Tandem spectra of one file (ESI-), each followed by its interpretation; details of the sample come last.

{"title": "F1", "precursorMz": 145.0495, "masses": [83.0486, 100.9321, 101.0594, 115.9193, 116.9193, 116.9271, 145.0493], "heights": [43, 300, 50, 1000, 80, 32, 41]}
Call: Reads as inorganic or metal-containing ion. (p = 0.80) The spectrum may be mixed. Eluted at 2196 s. Collision energy 21.5.

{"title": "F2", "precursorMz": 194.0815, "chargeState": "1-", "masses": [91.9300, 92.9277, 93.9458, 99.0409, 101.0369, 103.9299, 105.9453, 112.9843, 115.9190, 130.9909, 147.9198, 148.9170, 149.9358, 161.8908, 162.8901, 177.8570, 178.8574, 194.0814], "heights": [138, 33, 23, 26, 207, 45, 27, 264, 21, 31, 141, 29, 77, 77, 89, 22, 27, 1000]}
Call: Reads as inorganic or metal-containing ion. A better scan would help confirm this. (p = 0.78). Eluted at 2197 s. Collision energy 21.5.

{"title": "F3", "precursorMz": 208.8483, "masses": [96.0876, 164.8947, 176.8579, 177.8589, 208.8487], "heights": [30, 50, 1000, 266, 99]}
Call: Reads as inorganic or metal-containing ion. (p = 0.80). Eluted at 2197 s. Collision energy 21.5.

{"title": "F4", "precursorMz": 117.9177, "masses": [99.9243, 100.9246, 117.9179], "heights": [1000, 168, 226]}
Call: Reads as inorganic or metal-containing ion. A better scan would help confirm this. (p = 0.78) The spectrum may be mixed. Eluted at 2198 s. Collision energy 21.5.

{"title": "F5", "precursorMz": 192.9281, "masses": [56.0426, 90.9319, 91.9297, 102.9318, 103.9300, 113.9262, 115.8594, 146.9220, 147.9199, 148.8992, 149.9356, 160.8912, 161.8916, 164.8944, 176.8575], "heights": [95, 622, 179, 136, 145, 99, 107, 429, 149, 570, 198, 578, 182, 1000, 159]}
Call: Reads as inorganic or metal-containing ion. (p = 0.80). Eluted at 2198 s. Collision energy 21.5.

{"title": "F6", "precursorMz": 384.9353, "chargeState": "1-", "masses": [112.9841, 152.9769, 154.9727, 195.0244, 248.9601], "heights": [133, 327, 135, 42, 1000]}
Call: Reads as inorganic or metal-containing ion. (p = 0.80). Eluted at 2198 s. Collision energy 21.5.

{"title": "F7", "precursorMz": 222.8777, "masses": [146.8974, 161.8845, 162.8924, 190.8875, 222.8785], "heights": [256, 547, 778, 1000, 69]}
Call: Reads as inorganic or metal-containing ion. (p = 0.80). Eluted at 2198 s. Collision energy 21.5.

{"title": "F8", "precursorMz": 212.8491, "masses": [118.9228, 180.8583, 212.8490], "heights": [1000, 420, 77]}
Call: Reads as inorganic or metal-containing ion. (p = 0.80) The spectrum may be mixed. Eluted at 2198 s. Collision energy 21.5.

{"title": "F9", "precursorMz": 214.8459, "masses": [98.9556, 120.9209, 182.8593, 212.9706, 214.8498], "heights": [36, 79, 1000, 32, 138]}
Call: Reads as inorganic or metal-containing ion. A better scan would help confirm this. (p = 0.78) The spectrum may be mixed. Eluted at 2198 s. Collision energy 21.5.

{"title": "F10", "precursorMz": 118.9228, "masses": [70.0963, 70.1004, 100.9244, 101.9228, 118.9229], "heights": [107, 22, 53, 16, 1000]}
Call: Reads as inorganic or metal-containing ion. A better scan would help confirm this. (p = 0.78). Eluted at 2199 s. Collision energy 21.5.

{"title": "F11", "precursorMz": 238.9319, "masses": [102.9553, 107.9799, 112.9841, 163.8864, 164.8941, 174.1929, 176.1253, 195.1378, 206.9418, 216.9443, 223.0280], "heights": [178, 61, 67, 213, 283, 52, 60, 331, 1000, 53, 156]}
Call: Reads as inorganic or metal-containing ion. (p = 0.80). Eluted at 2201 s. Collision energy 21.5.

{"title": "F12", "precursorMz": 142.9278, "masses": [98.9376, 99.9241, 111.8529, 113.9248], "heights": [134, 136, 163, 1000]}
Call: Reads as inorganic or metal-containing ion. (p = 0.80). Eluted at 2201 s. Collision energy 21.5.

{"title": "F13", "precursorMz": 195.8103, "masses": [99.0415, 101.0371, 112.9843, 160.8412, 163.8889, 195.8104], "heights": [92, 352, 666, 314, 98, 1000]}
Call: Reads as inorganic or metal-containing ion. (p = 0.80). Eluted at 2201 s. Collision energy 21.5.

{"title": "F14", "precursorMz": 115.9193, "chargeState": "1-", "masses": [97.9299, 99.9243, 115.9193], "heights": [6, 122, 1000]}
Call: Reads as inorganic or metal-containing ion. A better scan would help confirm this. (p = 0.78). Eluted at 2202 s. Collision energy 21.5.

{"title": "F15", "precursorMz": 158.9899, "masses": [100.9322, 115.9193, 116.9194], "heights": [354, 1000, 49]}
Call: Reads as inorganic or metal-containing ion. (p = 0.80) The spectrum may be mixed. Eluted at 2202 s. Collision energy 21.5.

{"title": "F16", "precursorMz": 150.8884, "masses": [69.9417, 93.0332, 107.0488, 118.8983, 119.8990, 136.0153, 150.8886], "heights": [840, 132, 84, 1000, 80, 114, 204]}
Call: Reads as inorganic or metal-containing ion. (p = 0.80). Eluted at 2202 s. Collision energy 21.5.

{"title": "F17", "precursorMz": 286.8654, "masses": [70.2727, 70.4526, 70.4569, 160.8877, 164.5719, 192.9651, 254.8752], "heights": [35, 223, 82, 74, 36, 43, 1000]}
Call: Reads as inorganic or metal-containing ion. A better scan would help confirm this. (p = 0.78). Eluted at 2203 s. Collision energy 21.5.

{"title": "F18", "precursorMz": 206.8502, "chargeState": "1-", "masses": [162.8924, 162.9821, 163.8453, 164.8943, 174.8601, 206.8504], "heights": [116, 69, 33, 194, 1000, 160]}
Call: Reads as inorganic or metal-containing ion. (p = 0.80). Eluted at 2204 s. Collision energy 21.5.

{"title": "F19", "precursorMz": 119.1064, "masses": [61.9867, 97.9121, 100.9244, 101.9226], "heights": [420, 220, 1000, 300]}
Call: Reads as inorganic or metal-containing ion. A better scan would help confirm this. (p = 0.78) The spectrum may be mixed. Eluted at 2204 s. Collision energy 21.5.

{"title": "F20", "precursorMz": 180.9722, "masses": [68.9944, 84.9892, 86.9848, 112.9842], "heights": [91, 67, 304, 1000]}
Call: Reads as inorganic or metal-containing ion. (p = 0.80). Eluted at 2205 s. Collision energy 21.5.

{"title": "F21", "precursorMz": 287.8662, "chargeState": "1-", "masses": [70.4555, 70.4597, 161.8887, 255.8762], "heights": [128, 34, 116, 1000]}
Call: Reads as inorganic or metal-containing ion. A better scan would help confirm this. (p = 0.78). Eluted at 2205 s. Collision energy 21.5.

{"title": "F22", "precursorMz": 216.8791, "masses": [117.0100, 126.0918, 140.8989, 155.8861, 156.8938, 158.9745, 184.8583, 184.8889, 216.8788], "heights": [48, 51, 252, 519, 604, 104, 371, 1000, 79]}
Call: Reads as inorganic or metal-containing ion. (p = 0.80). Eluted at 2205 s. Collision energy 21.5.

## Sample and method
Organism: Solanum lycopersicum
Mass spectrometer: Thermo Q Exactive Plus Orbitrap
Sample metadata: treatment: control (no waterlogging); strain: Moneymaker; method: C30 reversed phase, negative mode; extract: isopropanol/chloroform/methanol lipid extraction; material: roots; chromatography: Reversed phase; Thermo Accucore C30 (150 x 2.1mm,2.6um)
Data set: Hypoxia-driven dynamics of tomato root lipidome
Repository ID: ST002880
